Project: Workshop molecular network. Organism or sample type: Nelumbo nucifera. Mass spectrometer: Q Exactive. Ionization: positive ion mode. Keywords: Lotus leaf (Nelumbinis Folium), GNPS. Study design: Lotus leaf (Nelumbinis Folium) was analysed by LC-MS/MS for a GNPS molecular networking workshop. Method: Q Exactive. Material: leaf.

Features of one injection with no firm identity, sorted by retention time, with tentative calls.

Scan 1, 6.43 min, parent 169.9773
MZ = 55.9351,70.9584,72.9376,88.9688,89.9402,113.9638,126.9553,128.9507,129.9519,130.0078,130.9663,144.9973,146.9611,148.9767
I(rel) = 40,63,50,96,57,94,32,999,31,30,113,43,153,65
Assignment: Likely inorganic or metal-containing ion.

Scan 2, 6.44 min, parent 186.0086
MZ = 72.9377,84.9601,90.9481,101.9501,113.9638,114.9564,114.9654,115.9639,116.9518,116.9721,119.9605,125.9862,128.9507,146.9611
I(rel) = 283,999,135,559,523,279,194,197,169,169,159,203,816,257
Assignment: Likely inorganic or metal-containing ion.

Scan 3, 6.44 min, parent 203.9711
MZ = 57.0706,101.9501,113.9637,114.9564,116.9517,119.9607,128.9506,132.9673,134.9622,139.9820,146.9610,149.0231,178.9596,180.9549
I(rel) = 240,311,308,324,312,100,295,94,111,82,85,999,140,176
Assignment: Likely inorganic or metal-containing ion.

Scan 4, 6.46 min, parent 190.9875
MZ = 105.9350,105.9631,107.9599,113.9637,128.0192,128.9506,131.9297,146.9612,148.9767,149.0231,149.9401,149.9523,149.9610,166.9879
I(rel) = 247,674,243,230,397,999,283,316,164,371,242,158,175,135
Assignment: Likely inorganic or metal-containing ion.

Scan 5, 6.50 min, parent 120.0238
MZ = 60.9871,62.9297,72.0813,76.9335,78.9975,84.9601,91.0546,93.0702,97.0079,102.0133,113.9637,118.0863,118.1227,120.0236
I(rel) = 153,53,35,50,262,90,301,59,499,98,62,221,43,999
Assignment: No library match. No formula scored well. Precursor loses H2O to 102.0133.

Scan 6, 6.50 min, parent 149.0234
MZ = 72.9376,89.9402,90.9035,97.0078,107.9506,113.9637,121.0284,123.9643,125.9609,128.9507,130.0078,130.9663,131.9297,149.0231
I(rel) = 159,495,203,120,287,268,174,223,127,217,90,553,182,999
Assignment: Tentative composition C8H5O3+. Much of the strong signal is not assigned to this ion.

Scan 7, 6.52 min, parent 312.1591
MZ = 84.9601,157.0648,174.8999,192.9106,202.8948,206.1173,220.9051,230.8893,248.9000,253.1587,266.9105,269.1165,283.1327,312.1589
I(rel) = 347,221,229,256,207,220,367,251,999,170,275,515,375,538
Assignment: Likely formula C19H21NO3 ([M+H]+, ion C19H22NO3+). Much of the strong signal is not assigned to this ion.

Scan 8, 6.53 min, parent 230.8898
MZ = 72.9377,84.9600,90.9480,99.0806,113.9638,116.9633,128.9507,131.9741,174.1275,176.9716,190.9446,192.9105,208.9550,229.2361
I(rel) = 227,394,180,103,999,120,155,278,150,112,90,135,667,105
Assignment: Likely inorganic or metal-containing ion.

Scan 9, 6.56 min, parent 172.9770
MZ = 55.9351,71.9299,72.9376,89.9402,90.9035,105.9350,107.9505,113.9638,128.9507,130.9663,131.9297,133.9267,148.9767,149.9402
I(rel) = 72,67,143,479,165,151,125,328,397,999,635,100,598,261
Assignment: Likely inorganic or metal-containing ion.

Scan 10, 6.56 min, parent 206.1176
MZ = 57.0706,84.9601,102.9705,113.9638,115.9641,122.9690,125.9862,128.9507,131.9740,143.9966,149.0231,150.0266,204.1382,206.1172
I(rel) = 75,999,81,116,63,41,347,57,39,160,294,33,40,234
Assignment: Probably not a sample metabolite as such: calcium adduct ion, CaC6H20N3O2+.

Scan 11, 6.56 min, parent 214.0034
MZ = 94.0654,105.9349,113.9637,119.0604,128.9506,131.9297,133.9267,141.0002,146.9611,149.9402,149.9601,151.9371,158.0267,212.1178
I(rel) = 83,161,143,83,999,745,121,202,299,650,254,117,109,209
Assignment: Likely inorganic or metal-containing ion.

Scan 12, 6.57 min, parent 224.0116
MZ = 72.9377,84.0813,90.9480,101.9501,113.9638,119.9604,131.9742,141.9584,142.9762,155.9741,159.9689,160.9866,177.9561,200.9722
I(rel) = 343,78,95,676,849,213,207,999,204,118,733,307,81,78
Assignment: Likely inorganic or metal-containing ion.

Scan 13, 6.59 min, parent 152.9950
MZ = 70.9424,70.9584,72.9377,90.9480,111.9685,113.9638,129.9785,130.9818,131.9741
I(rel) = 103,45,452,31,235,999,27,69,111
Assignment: Likely inorganic or metal-containing ion.

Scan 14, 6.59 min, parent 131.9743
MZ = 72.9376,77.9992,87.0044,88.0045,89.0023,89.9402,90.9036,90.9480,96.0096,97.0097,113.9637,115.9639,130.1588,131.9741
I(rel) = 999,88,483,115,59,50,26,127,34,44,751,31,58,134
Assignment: Probably not a sample metabolite as such: iron adduct ion, FeC2H6NO2+.

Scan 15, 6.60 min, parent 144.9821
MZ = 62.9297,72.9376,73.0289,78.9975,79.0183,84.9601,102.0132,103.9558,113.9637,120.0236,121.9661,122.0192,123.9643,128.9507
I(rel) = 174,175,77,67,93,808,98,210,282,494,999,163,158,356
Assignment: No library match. No formula scored well. Precursor loses C2H4O2 to 84.9601.

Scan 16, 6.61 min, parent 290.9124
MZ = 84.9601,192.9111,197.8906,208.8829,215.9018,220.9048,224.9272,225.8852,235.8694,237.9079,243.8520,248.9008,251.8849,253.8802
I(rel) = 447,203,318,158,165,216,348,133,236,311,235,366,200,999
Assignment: Likely inorganic or metal-containing ion.

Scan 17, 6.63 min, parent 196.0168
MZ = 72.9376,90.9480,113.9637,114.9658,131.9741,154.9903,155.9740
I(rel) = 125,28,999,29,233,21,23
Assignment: Likely inorganic or metal-containing ion.

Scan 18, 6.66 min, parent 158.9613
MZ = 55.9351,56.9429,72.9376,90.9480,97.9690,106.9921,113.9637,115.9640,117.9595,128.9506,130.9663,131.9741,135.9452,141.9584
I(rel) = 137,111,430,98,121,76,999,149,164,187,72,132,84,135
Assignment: Likely inorganic or metal-containing ion.

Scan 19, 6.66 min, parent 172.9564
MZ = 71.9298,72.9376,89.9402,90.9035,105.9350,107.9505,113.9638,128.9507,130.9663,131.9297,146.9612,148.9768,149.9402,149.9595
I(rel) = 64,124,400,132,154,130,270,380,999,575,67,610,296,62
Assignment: Likely inorganic or metal-containing ion.

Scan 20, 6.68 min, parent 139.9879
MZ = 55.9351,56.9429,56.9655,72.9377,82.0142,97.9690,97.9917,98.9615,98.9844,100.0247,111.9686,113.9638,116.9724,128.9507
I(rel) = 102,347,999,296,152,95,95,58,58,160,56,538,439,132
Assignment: Likely inorganic or metal-containing ion.

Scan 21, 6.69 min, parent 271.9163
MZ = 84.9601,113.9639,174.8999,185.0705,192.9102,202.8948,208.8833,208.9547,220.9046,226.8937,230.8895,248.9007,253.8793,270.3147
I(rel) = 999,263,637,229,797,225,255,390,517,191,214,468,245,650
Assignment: Likely inorganic or metal-containing ion.

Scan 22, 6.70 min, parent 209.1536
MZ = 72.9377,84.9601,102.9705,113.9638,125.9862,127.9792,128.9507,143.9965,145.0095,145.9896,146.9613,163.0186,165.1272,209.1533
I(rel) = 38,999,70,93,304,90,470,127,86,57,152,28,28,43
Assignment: Tentative composition C13H21O2+. This scan alone may not settle the call. Much of the strong signal is not assigned to this ion.

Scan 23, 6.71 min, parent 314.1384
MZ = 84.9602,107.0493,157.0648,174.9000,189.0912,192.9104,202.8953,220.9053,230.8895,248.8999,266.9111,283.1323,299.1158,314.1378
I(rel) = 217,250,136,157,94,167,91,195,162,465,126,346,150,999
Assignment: Tentative composition C18H20NO4+.

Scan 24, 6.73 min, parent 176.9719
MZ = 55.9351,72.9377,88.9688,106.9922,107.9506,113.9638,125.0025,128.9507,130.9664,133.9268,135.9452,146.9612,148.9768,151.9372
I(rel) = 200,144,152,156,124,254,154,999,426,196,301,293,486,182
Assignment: Likely inorganic or metal-containing ion.

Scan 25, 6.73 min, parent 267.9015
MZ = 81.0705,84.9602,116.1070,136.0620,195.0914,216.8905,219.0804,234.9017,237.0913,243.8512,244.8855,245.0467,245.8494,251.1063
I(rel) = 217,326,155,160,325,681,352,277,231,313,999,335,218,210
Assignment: Likely inorganic or metal-containing ion. This scan alone may not settle the call.

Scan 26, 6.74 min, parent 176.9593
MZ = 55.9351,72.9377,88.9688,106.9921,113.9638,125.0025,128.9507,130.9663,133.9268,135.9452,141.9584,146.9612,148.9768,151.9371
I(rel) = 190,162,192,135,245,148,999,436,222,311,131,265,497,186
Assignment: Likely inorganic or metal-containing ion.

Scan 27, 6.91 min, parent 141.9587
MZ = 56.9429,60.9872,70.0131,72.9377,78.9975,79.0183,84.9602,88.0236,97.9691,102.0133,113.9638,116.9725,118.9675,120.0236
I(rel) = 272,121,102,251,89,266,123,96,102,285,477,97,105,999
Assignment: Likely inorganic or metal-containing ion.

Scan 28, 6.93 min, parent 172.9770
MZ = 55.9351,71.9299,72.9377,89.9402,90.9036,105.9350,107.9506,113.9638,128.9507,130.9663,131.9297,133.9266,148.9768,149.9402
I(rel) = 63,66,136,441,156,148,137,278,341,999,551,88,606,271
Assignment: Likely inorganic or metal-containing ion.

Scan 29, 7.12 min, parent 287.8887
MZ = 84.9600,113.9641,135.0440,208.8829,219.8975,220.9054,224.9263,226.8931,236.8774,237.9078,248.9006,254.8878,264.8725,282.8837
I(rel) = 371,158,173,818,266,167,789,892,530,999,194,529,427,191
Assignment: Likely inorganic or metal-containing ion.
